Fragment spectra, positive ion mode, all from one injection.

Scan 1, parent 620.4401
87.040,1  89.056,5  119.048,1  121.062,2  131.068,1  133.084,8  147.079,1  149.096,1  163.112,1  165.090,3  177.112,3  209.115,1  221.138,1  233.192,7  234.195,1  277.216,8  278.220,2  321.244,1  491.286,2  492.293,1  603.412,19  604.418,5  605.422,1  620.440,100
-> Neutral losses: NH3 to 603.412. Tentatively Igepal CA, CC(C)(C)CC(C)(C)c1ccc(OCCOCCOCCOCCOCCOCCOCCOCCOCCO)cc1 (C32H58O10, [M+NH4]+). Likely class: Benzene and substituted derivatives. Eluted at 14.1 min.
Chance of each structure for C32H58O10 [M+NH4]+: Igepal CA, CC(C)(C)CC(C)(C)c1ccc(OCCOCCOCCOCCOCCOCCOCCOCCOCCO)cc1, p=60%; CCCCCCCCc1ccc(OCCOCCOCCOCCOCCOCCOCCOCCOCCO)cc1, p=13%; none of these, p=27%

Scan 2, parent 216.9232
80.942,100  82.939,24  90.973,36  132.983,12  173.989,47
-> Reads as inorganic or metal-containing ion. A better scan would help confirm this. Eluted at 14.4 min.

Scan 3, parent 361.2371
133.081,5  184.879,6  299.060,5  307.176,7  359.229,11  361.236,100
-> Ion formula probably C22H33O4+. Eluted at 11.3 min.

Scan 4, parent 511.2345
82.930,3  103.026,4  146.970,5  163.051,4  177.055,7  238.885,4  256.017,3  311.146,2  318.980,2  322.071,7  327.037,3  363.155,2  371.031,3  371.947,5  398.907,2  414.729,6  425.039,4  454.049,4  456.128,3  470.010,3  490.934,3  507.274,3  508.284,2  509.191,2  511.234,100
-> The ion is C20H40NaO13+. Another ion of the same compound would help confirm this. Eluted at 1.6 min.

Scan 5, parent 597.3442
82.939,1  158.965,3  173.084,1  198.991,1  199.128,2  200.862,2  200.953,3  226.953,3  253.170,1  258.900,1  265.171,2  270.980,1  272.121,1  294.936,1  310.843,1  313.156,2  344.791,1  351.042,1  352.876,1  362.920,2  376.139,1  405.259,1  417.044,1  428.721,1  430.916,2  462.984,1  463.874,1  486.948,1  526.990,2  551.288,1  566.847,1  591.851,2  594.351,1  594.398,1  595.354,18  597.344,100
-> Ion formula probably C30H54KO9+. Another ion of the same compound would help confirm this. Eluted at 14.5 min.

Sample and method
Organism or sample type: Citrus sinensis
Mass spectrometer: maXis 4G
Run details: material: leaf; extract: ethanol (100%)
Dataset: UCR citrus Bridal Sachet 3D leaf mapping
